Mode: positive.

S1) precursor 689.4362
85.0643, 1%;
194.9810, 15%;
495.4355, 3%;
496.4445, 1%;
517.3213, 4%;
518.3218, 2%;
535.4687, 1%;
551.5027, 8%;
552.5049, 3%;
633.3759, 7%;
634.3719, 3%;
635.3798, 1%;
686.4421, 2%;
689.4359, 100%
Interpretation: Best ion formula, uncertain: C34H67NaO10P+. Observed at 6.3 min.

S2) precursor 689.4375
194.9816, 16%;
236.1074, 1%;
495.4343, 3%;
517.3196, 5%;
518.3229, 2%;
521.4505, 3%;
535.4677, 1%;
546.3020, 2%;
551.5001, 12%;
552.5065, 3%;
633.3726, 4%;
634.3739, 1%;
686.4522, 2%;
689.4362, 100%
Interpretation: Losses from the precursor: C4H8 to 633.3726. Best ion formula, uncertain: C34H67NaO10P+. A better scan would help confirm this. Observed at 6.3 min.

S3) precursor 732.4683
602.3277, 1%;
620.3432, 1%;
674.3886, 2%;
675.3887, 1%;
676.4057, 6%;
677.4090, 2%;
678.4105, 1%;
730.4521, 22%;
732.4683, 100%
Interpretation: Losses from the precursor: C4H8 to 676.4057. Tentative formulas, best first: C41H66NO10+ 0.17. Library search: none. Observed at 6.6 min.

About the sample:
Organism: Staphylococcus sp.
Mass spectrometer: impact HD
Preparation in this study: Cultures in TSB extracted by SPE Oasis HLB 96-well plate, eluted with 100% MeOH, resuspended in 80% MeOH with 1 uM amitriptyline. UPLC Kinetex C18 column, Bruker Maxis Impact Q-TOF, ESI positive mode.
Material: culture extract of skin isolate
Medium: TSB
Setting: human skin isolate
Extract: SPE HLB, 100% MeOH elution
Dataset: Human Skin Microbiome Isolates
